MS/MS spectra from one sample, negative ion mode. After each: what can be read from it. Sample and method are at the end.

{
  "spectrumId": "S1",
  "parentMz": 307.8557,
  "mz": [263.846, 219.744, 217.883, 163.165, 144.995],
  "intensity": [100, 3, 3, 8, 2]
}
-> Reads as inorganic or metal-containing ion. (p = 0.65). Retention 308 s. Energy setting: 35.

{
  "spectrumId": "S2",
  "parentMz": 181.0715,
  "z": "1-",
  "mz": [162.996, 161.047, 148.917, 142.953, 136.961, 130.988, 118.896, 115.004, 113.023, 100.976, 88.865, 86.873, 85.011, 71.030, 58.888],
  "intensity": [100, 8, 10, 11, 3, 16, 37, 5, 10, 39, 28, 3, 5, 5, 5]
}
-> Best ion formula, uncertain: C6H13O6-. This scan alone may not settle the call. Much of the strong signal is not assigned to this ion. Retention 310 s. Energy setting: 35.

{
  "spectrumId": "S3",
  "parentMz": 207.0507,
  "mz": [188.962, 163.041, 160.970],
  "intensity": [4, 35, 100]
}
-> Best ion formula, uncertain: C7H11O7-. This scan alone may not settle the call. Much of the strong signal is not assigned to this ion. Retention 311 s. Energy setting: 35.

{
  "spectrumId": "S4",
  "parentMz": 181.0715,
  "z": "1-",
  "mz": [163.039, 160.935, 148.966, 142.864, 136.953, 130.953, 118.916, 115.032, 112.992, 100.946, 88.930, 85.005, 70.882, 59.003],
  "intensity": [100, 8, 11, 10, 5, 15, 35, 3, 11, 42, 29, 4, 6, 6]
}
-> Best ion formula, uncertain: C6H13O6-. This scan alone may not settle the call. Much of the strong signal is not assigned to this ion. Retention 313 s. Energy setting: 35.

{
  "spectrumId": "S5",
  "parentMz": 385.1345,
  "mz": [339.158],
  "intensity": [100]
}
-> Tentative formulas, best first: C19H21N4O3S-, score 0.08. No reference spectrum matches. Retention 314 s. Energy setting: 35.

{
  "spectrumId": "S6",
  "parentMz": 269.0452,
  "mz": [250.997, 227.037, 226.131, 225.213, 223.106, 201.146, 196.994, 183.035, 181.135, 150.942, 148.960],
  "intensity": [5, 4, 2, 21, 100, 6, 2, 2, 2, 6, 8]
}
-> Best ion formula, uncertain: C15H9O5-. Much of the strong signal is not assigned to this ion. The spectrum may be mixed. Retention 317 s. Energy setting: 35.

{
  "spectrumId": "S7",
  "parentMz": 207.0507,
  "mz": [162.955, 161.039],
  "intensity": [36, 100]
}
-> Best ion formula, uncertain: C7H11O7-. This scan alone may not settle the call. Much of the strong signal is not assigned to this ion. Retention 317 s. Energy setting: 35.

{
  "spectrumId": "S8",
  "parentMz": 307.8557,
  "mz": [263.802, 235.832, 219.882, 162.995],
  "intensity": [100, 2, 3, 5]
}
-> Reads as inorganic or metal-containing ion. (p = 0.65). Retention 319 s. Energy setting: 35.

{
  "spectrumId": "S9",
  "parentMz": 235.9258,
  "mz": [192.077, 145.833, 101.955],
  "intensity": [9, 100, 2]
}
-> Reads as inorganic or metal-containing ion. (p = 0.65). Retention 320 s. Energy setting: 35.

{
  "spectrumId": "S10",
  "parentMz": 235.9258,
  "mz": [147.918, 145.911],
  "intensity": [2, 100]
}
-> Reads as inorganic or metal-containing ion. This scan alone may not settle the call. (p = 0.78). Retention 322 s. Energy setting: 35.

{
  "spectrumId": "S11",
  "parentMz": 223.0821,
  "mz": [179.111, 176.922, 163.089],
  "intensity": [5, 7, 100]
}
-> Best ion formula, uncertain: C8H15O7-. This scan alone may not settle the call. Much of the strong signal is not assigned to this ion. The spectrum may be mixed. Retention 323 s. Energy setting: 35.

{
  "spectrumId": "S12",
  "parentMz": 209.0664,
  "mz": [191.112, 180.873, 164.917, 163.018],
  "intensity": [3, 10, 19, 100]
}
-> Best ion formula, uncertain: C7H13O7-. Another ion of the same compound would help confirm this. Much of the strong signal is not assigned to this ion. Retention 323 s. Energy setting: 35.

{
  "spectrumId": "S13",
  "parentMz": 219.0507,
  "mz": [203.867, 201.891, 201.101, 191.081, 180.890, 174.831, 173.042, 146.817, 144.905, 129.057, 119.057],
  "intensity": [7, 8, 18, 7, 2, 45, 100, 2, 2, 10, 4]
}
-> Best ion formula, uncertain: C8H11O7-. Retention 326 s. Energy setting: 35.

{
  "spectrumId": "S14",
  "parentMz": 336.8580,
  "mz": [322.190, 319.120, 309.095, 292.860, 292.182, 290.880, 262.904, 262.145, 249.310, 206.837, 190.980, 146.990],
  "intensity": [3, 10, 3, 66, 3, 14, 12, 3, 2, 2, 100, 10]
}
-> Reads as inorganic or metal-containing ion. (p = 0.65). Retention 327 s. Energy setting: 35.

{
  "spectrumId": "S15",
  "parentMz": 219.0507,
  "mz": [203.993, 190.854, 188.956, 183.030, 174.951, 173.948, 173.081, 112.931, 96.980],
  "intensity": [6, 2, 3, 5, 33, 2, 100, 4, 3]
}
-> Best ion formula, uncertain: C8H11O7-. This scan alone may not settle the call. Much of the strong signal is not assigned to this ion. Retention 331 s. Energy setting: 35.

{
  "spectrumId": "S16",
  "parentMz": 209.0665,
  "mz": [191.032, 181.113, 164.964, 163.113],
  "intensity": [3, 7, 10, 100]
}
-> Best ion formula, uncertain: C7H13O7-. Much of the strong signal is not assigned to this ion. Retention 332 s. Energy setting: 35.

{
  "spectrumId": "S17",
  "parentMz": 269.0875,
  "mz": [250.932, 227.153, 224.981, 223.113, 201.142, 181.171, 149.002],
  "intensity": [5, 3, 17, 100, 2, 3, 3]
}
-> Best ion formula, uncertain: C9H17O9-. This scan alone may not settle the call. Much of the strong signal is not assigned to this ion. Retention 338 s. Energy setting: 35.

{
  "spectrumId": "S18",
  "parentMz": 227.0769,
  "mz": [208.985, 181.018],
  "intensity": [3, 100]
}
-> Best ion formula, uncertain: C7H15O8-. Another ion of the same compound would help confirm this. Much of the strong signal is not assigned to this ion. The spectrum may be mixed. Retention 338 s. Energy setting: 35.

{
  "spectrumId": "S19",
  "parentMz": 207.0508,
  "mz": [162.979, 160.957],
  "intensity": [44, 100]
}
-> Best ion formula, uncertain: C7H11O7-. This scan alone may not settle the call. Much of the strong signal is not assigned to this ion. The spectrum may be mixed. Retention 342 s. Energy setting: 35.

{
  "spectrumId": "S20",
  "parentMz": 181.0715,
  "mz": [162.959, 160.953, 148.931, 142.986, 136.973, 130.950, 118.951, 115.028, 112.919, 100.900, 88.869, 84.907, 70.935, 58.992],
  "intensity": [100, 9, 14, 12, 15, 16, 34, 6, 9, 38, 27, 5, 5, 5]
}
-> Best ion formula, uncertain: C6H13O6-. This scan alone may not settle the call. Much of the strong signal is not assigned to this ion. The spectrum may be mixed. Retention 342 s. Energy setting: 35.

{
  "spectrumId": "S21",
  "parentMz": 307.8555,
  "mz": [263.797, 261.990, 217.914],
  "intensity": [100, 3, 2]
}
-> Reads as inorganic or metal-containing ion. (p = 0.65). Retention 342 s. Energy setting: 35.

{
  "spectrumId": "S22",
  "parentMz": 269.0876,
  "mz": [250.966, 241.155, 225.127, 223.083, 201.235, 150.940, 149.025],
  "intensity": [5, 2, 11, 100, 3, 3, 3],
  "ann": ["", "", "", "C8H15O7-", "", "", ""]
}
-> Best ion formula, uncertain: C9H17O9-. (p = 0.73). Retention 344 s. Energy setting: 35.

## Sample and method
Listed for the study as a whole: Petroselinum crispum, blank sample
Instrument: LTQ-FT (Thermo Fisher Scientific)
Run details: cultivar: Paramount; treatment: cultivation shelf grown; tissue: shoot; organism: Petroselinum crispum
Title: LC-MS analysis of parsley
Accession: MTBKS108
